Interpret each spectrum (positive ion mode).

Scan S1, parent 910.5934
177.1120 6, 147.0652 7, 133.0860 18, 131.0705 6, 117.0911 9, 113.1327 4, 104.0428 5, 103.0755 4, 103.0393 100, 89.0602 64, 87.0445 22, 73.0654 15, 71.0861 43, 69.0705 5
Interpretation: Low-mass fragments fit 147.0652 C6H11O4+, 131.0705 C6H11O3+, 117.0911 C6H13O2+, 103.0393 C4H7O3+, 89.0602 C4H9O2+, 87.0445 C4H7O2+. Elutes at 7.7 min.

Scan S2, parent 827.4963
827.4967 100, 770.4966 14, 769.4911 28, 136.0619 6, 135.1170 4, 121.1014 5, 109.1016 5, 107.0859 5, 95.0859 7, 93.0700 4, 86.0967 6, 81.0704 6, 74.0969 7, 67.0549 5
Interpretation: Low-mass fragments fit 136.0619 C5H6N5+, 109.1016 C8H13+, 107.0859 C8H11+, 95.0859 C7H11+, 93.0700 C7H9+, 86.0967 C5H12N+, 81.0704 C6H9+, 74.0969 C4H12N+. Elutes at 7.7 min.

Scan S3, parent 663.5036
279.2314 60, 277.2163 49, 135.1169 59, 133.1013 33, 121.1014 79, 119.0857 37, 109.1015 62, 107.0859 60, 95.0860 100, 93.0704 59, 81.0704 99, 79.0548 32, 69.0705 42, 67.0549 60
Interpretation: Low-mass fragments fit 119.0857 C9H11+, 109.1015 C8H13+, 107.0859 C8H11+, 95.0860 C7H11+, 93.0704 C7H9+, 81.0704 C6H9+. Elutes at 7.7 min.

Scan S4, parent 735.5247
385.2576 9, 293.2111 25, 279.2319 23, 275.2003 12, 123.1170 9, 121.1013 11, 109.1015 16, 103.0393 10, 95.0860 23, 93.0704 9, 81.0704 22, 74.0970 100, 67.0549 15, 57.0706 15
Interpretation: Low-mass fragments fit 109.1015 C8H13+, 103.0393 C4H7O3+, 95.0860 C7H11+, 93.0704 C7H9+. Elutes at 7.8 min.

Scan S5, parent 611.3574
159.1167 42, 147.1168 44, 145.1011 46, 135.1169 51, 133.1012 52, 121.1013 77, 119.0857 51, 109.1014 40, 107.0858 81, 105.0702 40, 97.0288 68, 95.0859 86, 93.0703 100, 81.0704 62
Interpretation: Low-mass fragments fit 119.0857 C9H11+, 109.1014 C8H13+, 107.0858 C8H11+, 105.0702 C8H9+, 97.0288 C5H5O2+, 95.0859 C7H11+, 93.0703 C7H9+, 81.0704 C6H9+. Elutes at 7.8 min.

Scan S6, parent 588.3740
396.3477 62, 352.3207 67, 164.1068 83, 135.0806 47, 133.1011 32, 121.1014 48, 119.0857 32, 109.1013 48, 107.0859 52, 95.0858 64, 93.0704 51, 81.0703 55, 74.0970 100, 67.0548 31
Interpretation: Low-mass fragments fit 164.1068 C10H14NO+, 135.0806 C9H11O+, 119.0857 C9H11+, 109.1013 C8H13+, 107.0859 C8H11+, 95.0858 C7H11+, 93.0704 C7H9+, 81.0703 C6H9+. Elutes at 7.8 min.

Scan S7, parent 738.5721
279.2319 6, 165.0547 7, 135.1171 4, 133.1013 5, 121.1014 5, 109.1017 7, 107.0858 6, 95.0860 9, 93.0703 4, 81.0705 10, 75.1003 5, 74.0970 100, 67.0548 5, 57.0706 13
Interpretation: Low-mass fragments fit 109.1017 C8H13+, 107.0858 C8H11+, 95.0860 C7H11+. Elutes at 7.8 min.

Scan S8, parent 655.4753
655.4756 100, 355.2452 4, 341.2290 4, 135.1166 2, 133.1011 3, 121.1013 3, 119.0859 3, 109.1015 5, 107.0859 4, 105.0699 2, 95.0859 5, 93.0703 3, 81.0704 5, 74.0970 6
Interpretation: Low-mass fragments fit 119.0859 C9H11+, 109.1015 C8H13+, 107.0859 C8H11+, 105.0699 C8H9+, 95.0859 C7H11+, 93.0703 C7H9+, 81.0704 C6H9+. Elutes at 7.8 min.

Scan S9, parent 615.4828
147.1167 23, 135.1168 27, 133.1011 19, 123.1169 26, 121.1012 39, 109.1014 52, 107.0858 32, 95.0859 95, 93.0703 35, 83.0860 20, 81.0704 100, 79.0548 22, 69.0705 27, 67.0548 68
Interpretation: Low-mass fragments fit 109.1014 C8H13+, 107.0858 C8H11+, 95.0859 C7H11+, 93.0703 C7H9+, 83.0860 C6H11+, 81.0704 C6H9+, 79.0548 C6H7+. Elutes at 7.8 min.

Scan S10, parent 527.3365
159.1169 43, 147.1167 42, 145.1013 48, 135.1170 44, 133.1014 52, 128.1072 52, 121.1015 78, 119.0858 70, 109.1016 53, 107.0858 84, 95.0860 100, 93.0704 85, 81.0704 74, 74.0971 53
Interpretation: Low-mass fragments fit 128.1072 C7H14NO+, 119.0858 C9H11+, 109.1016 C8H13+, 107.0858 C8H11+, 95.0860 C7H11+, 93.0704 C7H9+. Elutes at 7.8 min.

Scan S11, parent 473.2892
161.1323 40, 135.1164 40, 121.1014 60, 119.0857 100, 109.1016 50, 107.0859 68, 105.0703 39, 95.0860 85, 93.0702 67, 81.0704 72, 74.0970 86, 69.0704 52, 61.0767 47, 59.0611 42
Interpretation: Tentative composition C28H41O6+. This spectrum alone may not be enough to confirm it. Elutes at 7.8 min.
Structure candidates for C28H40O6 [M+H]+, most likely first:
- Macrocarpal E, CC(C)CC(c1c(O)c(C=O)c(O)c(C=O)c1O)C1CCC(C)C2=CC(C(C)(C)O)CCC21C: 0.12
- CC(C)CC(=O)c1c(O)c(C=O)c(O)c(CC2(C)CC3C(C2)C(C)(O)CCC2C3C2(C)C)c1O: 0.06
- CC(C)CC(=O)c1c(O)c(C=O)c(O)c(CC2(C)CCC3C2=CC(C(C)(C)O)CCC3C)c1O: 0.04
- C=C1CCC(Cc2c(O)c(C=O)c(O)c(C(=O)CC(C)C)c2O)C2(C)CCC(C(C)(C)O)CC12: 0.04
- other: 0.74
Fragment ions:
- m/z 69.0704 C5H9+
- m/z 81.0704 C6H9+
- m/z 93.0702 C7H9+
- m/z 95.0860 C7H11+
- m/z 105.0703 C8H9+
- m/z 107.0859 C8H11+
- m/z 109.1016 C8H13+
- m/z 119.0857 C9H11+
- m/z 161.1323 C12H17+

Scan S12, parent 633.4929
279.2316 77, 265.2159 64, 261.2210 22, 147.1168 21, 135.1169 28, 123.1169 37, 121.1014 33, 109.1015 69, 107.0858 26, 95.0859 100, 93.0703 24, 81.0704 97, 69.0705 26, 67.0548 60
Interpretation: Tentative formulas, best first: C35H69O9+, score 0.74. Top candidate: [M+H]+ of C35H68O9. Assuming C35H69O9+: peaks explained: 279.2316 C18H31O2+, 265.2159 C17H29O2+, 261.2210 C18H29O+, 109.1015 C8H13+, 107.0858 C8H11+, 95.0859 C7H11+, 93.0703 C7H9+, 81.0704 C6H9+, 69.0705 C5H9+, 67.0548 C5H7+. Elutes at 7.8 min.

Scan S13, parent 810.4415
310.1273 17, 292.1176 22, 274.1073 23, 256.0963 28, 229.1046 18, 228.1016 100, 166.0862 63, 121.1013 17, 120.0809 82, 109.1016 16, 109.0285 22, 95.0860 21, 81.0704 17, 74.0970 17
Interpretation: Low-mass fragments fit 120.0809 C8H10N+, 109.1016 C8H13+, 109.0285 C6H5O2+, 95.0860 C7H11+, 81.0704 C6H9+. Elutes at 7.9 min.

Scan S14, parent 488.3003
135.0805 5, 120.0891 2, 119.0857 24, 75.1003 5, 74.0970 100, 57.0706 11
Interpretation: Tentative composition C28H42NO6+. A better scan would help confirm this. Elutes at 7.9 min.
Fragment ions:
- m/z 57.0706 C4H9+
- m/z 119.0857 C9H11+
- m/z 135.0805 C9H11O+

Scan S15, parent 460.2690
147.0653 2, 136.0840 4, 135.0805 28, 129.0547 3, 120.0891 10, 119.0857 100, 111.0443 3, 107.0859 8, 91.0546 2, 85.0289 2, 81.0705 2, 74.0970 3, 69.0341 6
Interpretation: Tentative formulas, best first: C26H38NO6+, score 0.77. Assuming C26H38NO6+: assigned ions: 135.0805 C9H11O+, 119.0857 C9H11+, 107.0859 C8H11+, 69.0341 C4H5O+. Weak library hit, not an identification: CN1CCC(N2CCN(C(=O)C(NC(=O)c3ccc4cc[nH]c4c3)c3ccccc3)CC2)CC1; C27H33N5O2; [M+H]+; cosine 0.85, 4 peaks. Elutes at 7.9 min.

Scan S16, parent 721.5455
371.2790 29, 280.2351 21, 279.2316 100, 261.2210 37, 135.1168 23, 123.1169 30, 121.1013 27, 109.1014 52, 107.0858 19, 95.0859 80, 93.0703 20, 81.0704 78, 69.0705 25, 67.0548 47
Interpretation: Low-mass fragments fit 109.1014 C8H13+, 107.0858 C8H11+, 95.0859 C7H11+, 93.0703 C7H9+, 81.0704 C6H9+. Elutes at 7.9 min.

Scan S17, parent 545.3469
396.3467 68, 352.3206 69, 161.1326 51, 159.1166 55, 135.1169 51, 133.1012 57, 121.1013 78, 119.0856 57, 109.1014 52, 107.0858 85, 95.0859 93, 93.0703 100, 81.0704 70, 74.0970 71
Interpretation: Low-mass fragments fit 161.1326 C12H17+, 119.0856 C9H11+, 109.1014 C8H13+, 107.0858 C8H11+, 95.0859 C7H11+, 93.0703 C7H9+, 81.0704 C6H9+. Elutes at 7.9 min.

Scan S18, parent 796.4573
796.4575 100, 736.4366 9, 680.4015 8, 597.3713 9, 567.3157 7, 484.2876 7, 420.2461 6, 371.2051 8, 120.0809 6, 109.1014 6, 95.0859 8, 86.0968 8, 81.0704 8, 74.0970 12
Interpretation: Losses from the precursor: C2H4O2 to 736.4366. Low-mass fragments fit 120.0809 C8H10N+, 109.1014 C8H13+, 95.0859 C7H11+, 86.0968 C5H12N+, 81.0704 C6H9+. Elutes at 7.9 min.

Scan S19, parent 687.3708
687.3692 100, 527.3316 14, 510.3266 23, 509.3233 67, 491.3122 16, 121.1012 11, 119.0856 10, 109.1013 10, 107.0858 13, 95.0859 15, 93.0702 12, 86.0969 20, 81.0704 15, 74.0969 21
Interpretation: Low-mass fragments fit 119.0856 C9H11+, 109.1013 C8H13+, 107.0858 C8H11+, 95.0859 C7H11+, 93.0702 C7H9+, 86.0969 C5H12N+, 81.0704 C6H9+, 74.0969 C4H12N+. Elutes at 7.9 min.

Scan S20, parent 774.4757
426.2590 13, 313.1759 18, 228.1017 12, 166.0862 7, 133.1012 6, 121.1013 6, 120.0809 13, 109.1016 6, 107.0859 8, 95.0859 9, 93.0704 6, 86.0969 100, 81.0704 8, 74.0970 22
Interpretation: Low-mass fragments fit 120.0809 C8H10N+, 109.1016 C8H13+, 107.0859 C8H11+, 95.0859 C7H11+, 93.0704 C7H9+, 86.0969 C5H12N+, 81.0704 C6H9+. Elutes at 7.9 min.

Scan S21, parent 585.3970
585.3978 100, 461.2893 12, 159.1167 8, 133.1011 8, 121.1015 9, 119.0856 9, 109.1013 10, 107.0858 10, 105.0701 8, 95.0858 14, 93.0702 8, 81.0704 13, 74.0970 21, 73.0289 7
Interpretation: Low-mass fragments fit 119.0856 C9H11+, 109.1013 C8H13+, 107.0858 C8H11+, 105.0701 C8H9+, 95.0858 C7H11+, 93.0702 C7H9+, 81.0704 C6H9+, 74.0970 C4H12N+, 73.0289 C3H5O2+. Elutes at 7.9 min.

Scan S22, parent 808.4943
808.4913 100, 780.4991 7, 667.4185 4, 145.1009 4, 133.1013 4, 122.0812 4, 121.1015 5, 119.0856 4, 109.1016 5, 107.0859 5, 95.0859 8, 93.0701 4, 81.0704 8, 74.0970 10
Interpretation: Losses from the precursor: CO to 780.4991. Low-mass fragments fit 122.0812 C4H12NO3+, 119.0856 C9H11+, 109.1016 C8H13+, 107.0859 C8H11+, 95.0859 C7H11+, 93.0701 C7H9+, 81.0704 C6H9+. Elutes at 7.9 min.

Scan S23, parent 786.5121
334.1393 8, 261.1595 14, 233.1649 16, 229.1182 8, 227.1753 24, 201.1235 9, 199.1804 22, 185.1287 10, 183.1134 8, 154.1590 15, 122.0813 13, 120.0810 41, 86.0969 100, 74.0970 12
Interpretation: Low-mass fragments fit 154.1590 C10H20N+, 122.0813 C4H12NO3+, 120.0810 C8H10N+, 86.0969 C5H12N+. Elutes at 7.9 min.

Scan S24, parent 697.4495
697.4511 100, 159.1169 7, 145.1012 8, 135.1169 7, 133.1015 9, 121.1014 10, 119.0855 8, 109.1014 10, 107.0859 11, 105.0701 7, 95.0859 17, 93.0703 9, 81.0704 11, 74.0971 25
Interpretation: Low-mass fragments fit 119.0855 C9H11+, 109.1014 C8H13+, 107.0859 C8H11+, 105.0701 C8H9+, 95.0859 C7H11+, 93.0703 C7H9+, 81.0704 C6H9+. Elutes at 7.9 min.

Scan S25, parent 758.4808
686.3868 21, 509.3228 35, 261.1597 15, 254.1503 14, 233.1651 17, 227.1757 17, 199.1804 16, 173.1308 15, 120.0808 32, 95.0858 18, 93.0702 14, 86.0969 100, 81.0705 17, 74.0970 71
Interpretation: Low-mass fragments fit 120.0808 C8H10N+, 95.0858 C7H11+, 93.0702 C7H9+, 86.0969 C5H12N+. Elutes at 7.9 min.

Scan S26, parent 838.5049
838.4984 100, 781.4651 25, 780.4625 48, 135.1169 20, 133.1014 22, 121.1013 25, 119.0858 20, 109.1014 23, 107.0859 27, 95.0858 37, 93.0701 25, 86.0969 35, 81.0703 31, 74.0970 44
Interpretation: Low-mass fragments fit 119.0858 C9H11+, 109.1014 C8H13+, 107.0859 C8H11+, 95.0858 C7H11+, 93.0701 C7H9+, 86.0969 C5H12N+, 81.0703 C6H9+. Elutes at 7.9 min.

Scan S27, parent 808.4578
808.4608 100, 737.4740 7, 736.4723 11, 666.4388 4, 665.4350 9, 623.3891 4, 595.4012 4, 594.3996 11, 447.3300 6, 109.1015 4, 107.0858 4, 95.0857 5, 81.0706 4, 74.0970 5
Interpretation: Low-mass fragments fit 109.1015 C8H13+, 107.0858 C8H11+, 95.0857 C7H11+, 74.0970 C4H12N+. Elutes at 7.9 min.

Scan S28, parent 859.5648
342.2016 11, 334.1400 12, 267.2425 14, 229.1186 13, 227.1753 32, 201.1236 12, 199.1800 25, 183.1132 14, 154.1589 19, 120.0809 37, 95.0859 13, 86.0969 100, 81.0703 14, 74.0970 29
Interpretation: Low-mass fragments fit 154.1589 C10H20N+, 120.0809 C8H10N+, 95.0859 C7H11+, 86.0969 C5H12N+, 81.0703 C6H9+, 74.0970 C4H12N+. Elutes at 8.0 min.

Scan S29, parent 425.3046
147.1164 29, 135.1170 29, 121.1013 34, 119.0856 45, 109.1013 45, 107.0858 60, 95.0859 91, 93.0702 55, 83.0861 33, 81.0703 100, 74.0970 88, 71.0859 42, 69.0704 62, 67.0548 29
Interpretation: Low-mass fragments fit 119.0856 C9H11+, 109.1013 C8H13+, 107.0858 C8H11+, 95.0859 C7H11+, 93.0702 C7H9+, 81.0703 C6H9+, 74.0970 C4H12N+, 71.0859 C5H11+. Elutes at 8.0 min.

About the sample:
Source given for the study: environmental samples
Acquired on: Q Exactive HF
Preparation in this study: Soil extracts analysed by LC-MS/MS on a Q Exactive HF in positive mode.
Method: positive mode LC-MS/MS, Q Exactive HF
Setting: forest
Material: forest soil
Title: Tuebingen Forest Soil Meta-Metabolome
Accession: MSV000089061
